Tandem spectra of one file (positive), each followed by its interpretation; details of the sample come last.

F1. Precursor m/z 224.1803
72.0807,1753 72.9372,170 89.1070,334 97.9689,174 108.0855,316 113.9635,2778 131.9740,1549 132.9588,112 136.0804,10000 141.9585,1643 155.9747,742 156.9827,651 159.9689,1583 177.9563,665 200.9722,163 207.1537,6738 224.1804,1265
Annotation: Mass differences fit NH3 to 207.1537. Formula: undetermined. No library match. Retention 271 s.

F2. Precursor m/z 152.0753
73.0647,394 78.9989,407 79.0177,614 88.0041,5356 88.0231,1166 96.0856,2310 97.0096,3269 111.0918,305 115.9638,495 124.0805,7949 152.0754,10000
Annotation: Mass differences fit CO to 124.0805. Formula: undetermined. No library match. Retention 278 s.

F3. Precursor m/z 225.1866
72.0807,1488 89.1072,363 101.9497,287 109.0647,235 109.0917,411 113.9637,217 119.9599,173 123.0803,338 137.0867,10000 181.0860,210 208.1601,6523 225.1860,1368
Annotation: Mass differences fit NH3 to 208.1601. Formula: undetermined. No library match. Retention 282 s.

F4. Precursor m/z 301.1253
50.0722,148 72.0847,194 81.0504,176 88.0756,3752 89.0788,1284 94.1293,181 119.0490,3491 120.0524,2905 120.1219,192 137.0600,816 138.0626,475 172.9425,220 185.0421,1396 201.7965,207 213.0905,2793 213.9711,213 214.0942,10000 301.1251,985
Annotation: By mass alone: 137.0600 C8H9O2+, 88.0756 C4H10NO+. Formula: undetermined. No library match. Retention 291 s.

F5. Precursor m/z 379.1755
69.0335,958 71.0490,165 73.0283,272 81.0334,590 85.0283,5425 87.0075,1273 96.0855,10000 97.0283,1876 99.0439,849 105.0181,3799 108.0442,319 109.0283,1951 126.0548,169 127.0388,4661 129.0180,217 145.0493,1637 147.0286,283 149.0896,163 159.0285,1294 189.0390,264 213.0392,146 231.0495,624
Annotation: By mass alone: 159.0285 C6H7O5+, 145.0493 C6H9O4+, 127.0388 C6H7O3+, 109.0283 C6H5O2+, 105.0181 C3H5O4+, 99.0439 C5H7O2+, 97.0283 C5H5O2+, 87.0075 C3H3O3+, 85.0283 C4H5O2+, 81.0334 C5H5O+, 69.0335 C4H5O+. Formula: undetermined. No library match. Retention 291 s.

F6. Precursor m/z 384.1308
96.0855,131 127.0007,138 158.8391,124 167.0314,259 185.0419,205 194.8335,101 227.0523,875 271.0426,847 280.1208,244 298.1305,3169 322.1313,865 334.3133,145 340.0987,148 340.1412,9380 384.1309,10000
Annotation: Mass differences fit CO2 to 340.1412, C3H2O3 to 298.1305. Ranked ion formulas (unconfirmed): C12H29NNaO7P2+ 0.52. The first would be C12H29NO7P2 as [M+Na]+. Under C12H29NNaO7P2+: fragments: 340.1412 C11H29NNaO5P2+, 322.1313 C11H27NNaO4P2+, 298.1305 C9H27NNaO4P2+. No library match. Retention 292 s.

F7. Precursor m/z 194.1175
58.0653,1561 [C3H8N+] 73.8908,61 105.0699,124 107.0487,160 111.9680,405 120.0805,738 [C8H10N+ (C3H6O2 lost)] 129.9792,104 130.0174,81 135.0439,4812 [C8H7O2+ (C3H9N lost)] 148.0753,113 170.9726,78 194.1173,10000 [C11H16NO2+ (precursor)]
Annotation: Tentatively (4-carboxyphenyl)methyl-trimethylazanium, C[N+](C)(C)Cc1ccc(C(=O)O)cc1 or a related isomer (C11H16NO2, [M]+). Estimated probability 0.52. Retention 309 s.
Ranked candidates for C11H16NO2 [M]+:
- (4-carboxyphenyl)methyl-trimethylazanium, C[N+](C)(C)Cc1ccc(C(=O)O)cc1 0.35
- (3-carboxyphenyl)methyl-trimethylazanium, C[N+](C)(C)Cc1cccc(C(=O)O)c1 0.06
- something else 0.59

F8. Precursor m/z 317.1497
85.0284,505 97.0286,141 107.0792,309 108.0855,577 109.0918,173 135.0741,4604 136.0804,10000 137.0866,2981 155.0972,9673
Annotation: Mass differences fit C6H10O5 to 155.0972. By mass alone: 85.0284 C4H5O2+. Formula: undetermined. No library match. Retention 316 s.

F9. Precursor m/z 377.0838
178.0575,371 179.0614,558 180.0673,221 185.0419,10000 [C6H10NaO5+] 197.0747,278 198.0777,399 215.0313,2517 [C10H8NaO4+] 377.0838,3042 [C16H18NaO9+ (precursor)]
Annotation: Tentatively Scopolin, COc1cc2ccc(=O)oc2cc1OC1OC(CO)C(O)C(O)C1O or a related isomer (C16H18O9, [M+Na]+). Estimated probability 0.57. Retention 318 s.
Ranked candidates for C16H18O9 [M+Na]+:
- Scopolin, COc1cc2ccc(=O)oc2cc1OC1OC(CO)C(O)C(O)C1O 0.16
- COc1cc(=O)c2c(OC3OC(CO)C(O)C(O)C3O)cccc2o1 0.04
- something else 0.80

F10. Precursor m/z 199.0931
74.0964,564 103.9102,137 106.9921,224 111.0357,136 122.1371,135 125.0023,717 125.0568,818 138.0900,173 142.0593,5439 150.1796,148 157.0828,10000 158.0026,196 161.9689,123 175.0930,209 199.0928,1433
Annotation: Mass differences fit C2H2O to 157.0828. Formula: undetermined. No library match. Retention 319 s.

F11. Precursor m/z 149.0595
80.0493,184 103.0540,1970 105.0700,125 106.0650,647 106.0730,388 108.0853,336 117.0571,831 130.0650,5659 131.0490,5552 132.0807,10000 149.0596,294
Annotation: [M+H]+ of C9H8O2, probably Cinnamic acid, O=C(O)C=Cc1ccccc1. Much of the strong signal is not assigned to this ion. Retention 320 s.

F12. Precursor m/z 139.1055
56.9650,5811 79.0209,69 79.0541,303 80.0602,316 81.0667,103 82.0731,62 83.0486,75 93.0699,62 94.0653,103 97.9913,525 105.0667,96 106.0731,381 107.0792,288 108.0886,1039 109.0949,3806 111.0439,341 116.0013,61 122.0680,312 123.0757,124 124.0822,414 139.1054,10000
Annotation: Mass differences fit CH2O to 109.0949. Formula: undetermined. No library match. Retention 328 s.

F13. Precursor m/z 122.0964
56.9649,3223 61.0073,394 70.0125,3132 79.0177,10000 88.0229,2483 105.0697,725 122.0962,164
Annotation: Ion formula probably C8H12N+. This spectrum alone may not be enough to confirm it. Much of the strong signal is not assigned to this ion. Retention 332 s.

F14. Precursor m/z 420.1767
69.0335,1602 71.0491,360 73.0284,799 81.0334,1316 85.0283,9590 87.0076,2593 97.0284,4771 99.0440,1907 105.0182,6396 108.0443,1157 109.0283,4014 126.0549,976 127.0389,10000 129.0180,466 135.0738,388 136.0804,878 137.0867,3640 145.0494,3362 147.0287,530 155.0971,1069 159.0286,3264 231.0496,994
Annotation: By mass alone: 159.0286 C6H7O5+, 147.0287 C5H7O5+, 145.0494 C6H9O4+, 127.0389 C6H7O3+, 126.0549 C6H8NO2+, 109.0283 C6H5O2+, 108.0443 C6H6NO+, 105.0182 C3H5O4+, 99.0440 C5H7O2+, 97.0284 C5H5O2+, 87.0076 C3H3O3+, 85.0283 C4H5O2+, 81.0334 C5H5O+, 73.0284 C3H5O2+, 69.0335 C4H5O+. Ranked ion formulas (unconfirmed): C20H26N3O7+ 0.10. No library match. Retention 347 s.

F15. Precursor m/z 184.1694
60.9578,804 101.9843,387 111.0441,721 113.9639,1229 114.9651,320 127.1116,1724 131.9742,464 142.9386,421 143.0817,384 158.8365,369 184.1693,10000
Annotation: Ion formula probably C11H22NO+. Retention 350 s.

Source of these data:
Species: Nicotiana benthamiana
Mass spectrometer: Q Exactive
This injection: genotype: transient expression of PmSPS1, KOMT1 and CYP719A26; treatment: fed cinnamic acid-d6
Project: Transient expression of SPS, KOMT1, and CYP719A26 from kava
